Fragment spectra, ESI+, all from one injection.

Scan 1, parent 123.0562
>40%: 80.050 [C5H6N+ loss of HNCO]	123.056 [C6H7N2O+ precursor]. 10-40%: 96.044 [C5H6NO+ loss of HCN]. <10%: 78.034 [C5H4N+ loss of CH3NO]	98.944	105.046 [C6H5N2+ loss of H2O]	107.023 [C5H3N2O+ loss of CH4].
Annotation: [M+H]+ of C6H6N2O, probably Nicotinamide, NC(=O)c1cccnc1. Likely class: Pyridines and derivatives. This scan alone may not settle the call. Confidence 0.77. It comes off at 3.4 min.
Structure candidates for C6H6N2O [M+H]+, most likely first: Nicotinamide, NC(=O)c1cccnc1 (0.77); none of these (0.23)

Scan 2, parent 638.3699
>40%: 102.056 [C4H8NO2+]	125.001 [C2H6O4P+]	184.073 [C5H15NO4P+]. 10-40%: 79.054 [C6H7+]	83.087 [C6H11+]	85.102 [C6H13+]	86.096 [C5H12N+]	87.042	95.086 [C7H11+]	98.986 [H4O4P+]	121.100	185.076	264.264	341.307 [C21H41O3+]	439.347	440.351. <10%: 81.071 [C6H9+]	87.100	88.042	96.080 [C6H10N+]	107.049 [C7H7O+]	110.071	121.031	129.055 [C6H9O3+]	231.131	262.256 [C18H32N+]	395.321	634.401.
Annotation: A weak lead: PS 24:1;O, C30H56NO11P, [M+H]+. Confidence 0.61. It comes off at 3.4 min.

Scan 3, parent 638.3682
>40%: 184.075	439.341 [C26H47O5+ loss of C4H10NO6P]. 10-40%: 81.071 [C6H9+]	84.044 [C4H6NO+]	86.097 [C5H12N+]	102.054 [C4H8NO2+]	124.999 [C2H6O4P+]	264.271 [C18H34N+]	341.308 [C21H41O3+]. <10%: 79.055 [C6H7+]	83.088	85.066 [C5H9O+]	86.075	95.084	98.986 [H4O4P+]	99.044 [C5H7O2+]	104.107 [C5H14NO+]	111.047	121.030 [C7H5O2+]	123.054	185.078	239.120	262.259	267.271 [C18H35O+]	440.347	453.368 [C24H54O5P+ loss of C6H3NO6]	635.405	638.378.
Annotation: A weak lead: PS 24:1;O, C30H56NO11P, [M+H]+. Confidence 0.62. It comes off at 3.4 min.

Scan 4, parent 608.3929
>40%: 125.001 [C2H6O4P+]	184.074 [C5H15NO4P+]. 10-40%: 85.028 [C4H5O2+]	86.096 [C5H12N+]	185.079	425.326 [C25H45O5+ loss of C5H14NO4P]. <10%: 85.103 [C6H13+]	87.101	88.039	98.984 [H4O4P+]	99.067	104.106	109.103	123.056	129.103	143.009	159.067 [C7H11O4+]	608.393 [C30H59NO9P+ precursor].
Annotation: A weak lead: PC 22:1;O, C30H58NO9P, [M+H]+. Confidence 0.61. It comes off at 3.4 min.

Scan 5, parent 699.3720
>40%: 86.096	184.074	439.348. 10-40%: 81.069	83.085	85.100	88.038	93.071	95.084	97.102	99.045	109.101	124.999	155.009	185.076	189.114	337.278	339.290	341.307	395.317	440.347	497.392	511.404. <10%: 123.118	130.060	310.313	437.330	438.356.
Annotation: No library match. Tentative formulas, best first: C41H49F2N4O4+ (100% of fragment height); C38H50F3N4O5+ (100% of fragment height). By mass alone: 123.118 C9H15+, 97.102 C7H13+, 93.071 C7H9+, 86.096 C5H12N+, 85.100 C6H13+, 83.085 C6H11+. It comes off at 3.4 min.

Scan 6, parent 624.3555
>40%: 184.074 [C5H15NO4P+]. 10-40%: 86.097 [C5H12N+]	95.085 [C7H11+]	125.000 [C2H6O4P+]	439.346 [C26H47O5+ loss of C3H8NO6P]. <10%: 79.055	81.070 [C6H9+]	85.101 [C6H13+]	91.055 [C7H7+]	98.984 [H4O4P+]	104.107	119.083	173.078	185.073	267.269 [C18H35O+]	341.313	363.286	440.345	622.419.
Annotation: A weak lead: PS 23:1;O, C29H54NO11P, [M+H]+. Confidence 0.84. It comes off at 3.4 min.

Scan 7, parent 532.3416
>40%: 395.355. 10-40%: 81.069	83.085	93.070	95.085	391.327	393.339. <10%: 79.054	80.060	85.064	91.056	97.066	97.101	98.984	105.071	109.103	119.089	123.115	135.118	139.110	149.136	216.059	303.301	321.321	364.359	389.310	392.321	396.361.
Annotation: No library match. Tentative formulas, best first: C27H51NO7P+ (93% of fragment height). Precursor loses C2H8NO4P to 391.327. By mass alone: 109.103 C8H13+, 105.071 C8H9+, 83.085 C6H11+. It comes off at 3.5 min.

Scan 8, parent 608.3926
>40%: 86.096 [C5H12N+]	184.074 [C5H15NO4P+]. 10-40%: 81.070 [C6H9+]	85.027 [C4H5O2+]	98.984 [H4O4P+]	125.000 [C2H6O4P+]	425.329 [C25H45O5+ loss of C5H14NO4P]. <10%: 84.084	88.038	91.055 [C7H7+]	104.107	115.095	185.080	267.268	354.299 [C21H40NO3+]	375.228	608.397 [C30H59NO9P+ precursor].
Annotation: Ion C30H59NO9P+, likely [M+H]+ of C30H58NO9P; structure open. Likely class: Glycerophospholipids. Confidence 0.75. It comes off at 3.5 min.

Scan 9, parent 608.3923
>40%: 125.000 [C2H6O4P+]	184.075. 10-40%: 81.069 [C6H9+]	85.028 [C4H5O2+]	86.097 [C5H12N+]	425.324 [C25H45O5+ loss of C5H14NO4P]. <10%: 79.054	83.051 [C5H7O+]	83.085 [C6H11+]	85.101 [C6H13+]	91.052	95.086 [C7H11+]	96.055	98.985	99.045 [C5H7O2+]	104.107 [C5H14NO+]	109.101 [C8H13+]	185.071	189.096	319.191	467.364	605.432.
Annotation: A weak lead: PC 22:1;O, C30H58NO9P, [M+H]+. Confidence 0.65. It comes off at 3.5 min.

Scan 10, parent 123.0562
>40%: 80.050 [C5H6N+ loss of HNCO]	123.056 [C6H7N2O+ precursor]. 10-40%: 78.035 [C5H4N+ loss of CH3NO]	96.046 [C5H6NO+ loss of HCN]. <10%: 81.070.
Annotation: [M+H]+ of C6H6N2O, probably Nicotinamide, NC(=O)c1cccnc1. Likely class: Pyridines and derivatives. This scan alone may not settle the call. Confidence 0.82. It comes off at 3.5 min.
Structure candidates for C6H6N2O [M+H]+, most likely first: Nicotinamide, NC(=O)c1cccnc1 (0.82); none of these (0.18)

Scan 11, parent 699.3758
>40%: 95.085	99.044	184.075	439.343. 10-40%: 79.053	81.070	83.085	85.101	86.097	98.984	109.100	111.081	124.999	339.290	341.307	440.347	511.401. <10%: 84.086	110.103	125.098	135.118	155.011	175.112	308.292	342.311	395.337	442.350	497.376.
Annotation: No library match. Formula: undetermined. By mass alone: 135.118 C10H15+, 125.098 C8H13O+, 86.097 C5H12N+, 85.101 C6H13+, 83.085 C6H11+. It comes off at 3.5 min.

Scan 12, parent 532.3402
>40%: 81.071 [C6H9+]	395.354 [C23H48NaO3+ loss of C2H4NO4P]. 10-40%: 79.055 [C6H7+]	83.085 [C6H11+]	91.056 [C7H7+]	93.070 [C7H9+]	95.087 [C7H11+]	107.085	109.100	135.118 [C10H15+]	391.322 [C23H44NaO3+ loss of C2H8NO4P]. <10%: 84.084	85.100	95.051	97.104	98.976	105.045	111.119 [C8H15+]	119.084	121.103 [C9H13+]	265.248	321.310	339.299	364.359	389.315	393.338 [C23H46NaO3+ loss of C2H6NO4P]	394.344 [C21H49NO3P+ loss of C4H3NaO4]	396.357.
Annotation: Tentative composition C25H52NNaO7P+. Another ion of the same compound would help confirm this. Confidence 0.56. It comes off at 3.5 min.

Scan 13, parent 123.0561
>40%: 80.051 [C5H6N+ loss of HNCO]	123.057 [C6H7N2O+ precursor]. 10-40%: 96.045 [C5H6NO+ loss of HCN]. <10%: 78.033 [C5H4N+ loss of CH3NO]	83.071	95.062 [C5H7N2+ loss of CO]	105.072.
Annotation: [M+H]+ of C6H6N2O, probably Nicotinamide, NC(=O)c1cccnc1. Likely class: Pyridines and derivatives. Confidence 0.88. It comes off at 3.5 min.
Structure candidates for C6H6N2O [M+H]+, most likely first: Nicotinamide, NC(=O)c1cccnc1 (0.88); none of these (0.12)

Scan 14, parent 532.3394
>40%: 79.055 [C6H7+]	81.070 [C6H9+]	83.085 [C6H11+]	95.085	97.102 [C7H13+]	391.324	395.355. 10-40%: 85.067	91.055 [C7H7+]	93.070 [C7H9+]	98.985	107.087 [C8H11+]	109.101 [C8H13+]	111.120	124.999	139.115	392.322	393.337 [C23H46NaO3+ loss of C2H6NO4P]	396.357. <10%: 80.059	83.049 [C5H7O+]	105.070 [C8H9+]	112.115	131.083	149.131	209.183	303.304	394.355.
Annotation: Tentative composition C25H52NNaO7P+. Another ion of the same compound would help confirm this. Confidence 0.78. It comes off at 3.5 min.

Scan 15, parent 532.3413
>40%: 81.070 [C6H9+]	395.353 [C23H48NaO3+ loss of C2H4NO4P]. 10-40%: 79.054 [C6H7+]	83.086 [C6H11+]	91.055 [C7H7+]	93.070 [C7H9+]	95.085 [C7H11+]	97.065 [C6H9O+]	97.102 [C7H13+]	107.086 [C8H11+]	121.100	321.319 [C22H41O+]	391.320 [C23H44NaO3+ loss of C2H8NO4P]	392.330 [C21H47NO3P+ loss of C4H5NaO4]	393.339. <10%: 98.066	98.980	99.041 [C3H8NaO2+]	109.063 [C5H10NaO+]	109.101 [C8H13+]	122.034	124.013	131.085 [C10H11+]	163.148	184.081	247.249	301.296	364.359.
Annotation: Tentative composition C25H52NNaO7P+. Another ion of the same compound would help confirm this. Confidence 0.52. It comes off at 3.5 min.

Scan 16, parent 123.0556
>40%: 80.051 [C5H6N+ loss of HNCO]	123.056 [C6H7N2O+ precursor]. 10-40%: 78.033 [C5H4N+ loss of CH3NO]	96.043 [C5H6NO+ loss of HCN]. <10%: 92.953	94.065	95.085	105.046 [C6H5N2+ loss of H2O]	105.063.
Annotation: [M+H]+ of C6H6N2O, probably Nicotinamide, NC(=O)c1cccnc1. Likely class: Pyridines and derivatives. Confidence 0.88. It comes off at 3.5 min.
Structure candidates for C6H6N2O [M+H]+, most likely first: Nicotinamide, NC(=O)c1cccnc1 (0.88); none of these (0.12)

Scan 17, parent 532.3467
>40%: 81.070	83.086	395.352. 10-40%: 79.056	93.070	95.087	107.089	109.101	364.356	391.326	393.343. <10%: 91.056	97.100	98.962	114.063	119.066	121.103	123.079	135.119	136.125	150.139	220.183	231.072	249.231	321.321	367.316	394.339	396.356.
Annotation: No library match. Formula: undetermined. Precursor loses C2H8NO4P to 391.326. By mass alone: 135.119 C10H15+, 121.103 C9H13+, 95.087 C7H11+, 83.086 C6H11+, 79.056 C6H7+. It comes off at 3.6 min.

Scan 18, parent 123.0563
>40%: 80.049 [C5H6N+ loss of HNCO]	123.056 [C6H7N2O+ precursor]. 10-40%: 78.034 [C5H4N+ loss of CH3NO]. <10%: 81.052	83.061	96.047	106.032	116.972.
Annotation: [M+H]+ of C6H6N2O, probably Nicotinamide, NC(=O)c1cccnc1. Likely class: Pyridines and derivatives. Confidence 0.89. It comes off at 3.6 min.
Structure candidates for C6H6N2O [M+H]+, most likely first: Nicotinamide, NC(=O)c1cccnc1 (0.89); none of these (0.11)

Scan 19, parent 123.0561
>40%: 80.048 [C5H6N+ loss of HNCO]	123.055 [C6H7N2O+ precursor]. 10-40%: 78.036	81.051. <10%: 78.019	80.025	96.044 [C5H6NO+ loss of HCN]	99.011	106.028 [C6H4NO+ loss of NH3]	106.072.
Annotation: [M+H]+ of C6H6N2O, probably Nicotinamide, NC(=O)c1cccnc1. This scan alone may not settle the call. Confidence 0.70. It comes off at 3.6 min.
Structure candidates for C6H6N2O [M+H]+, most likely first: Nicotinamide, NC(=O)c1cccnc1 (0.70); none of these (0.30)

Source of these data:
Instrument: maXis
Sample metadata: run type: blank
Project: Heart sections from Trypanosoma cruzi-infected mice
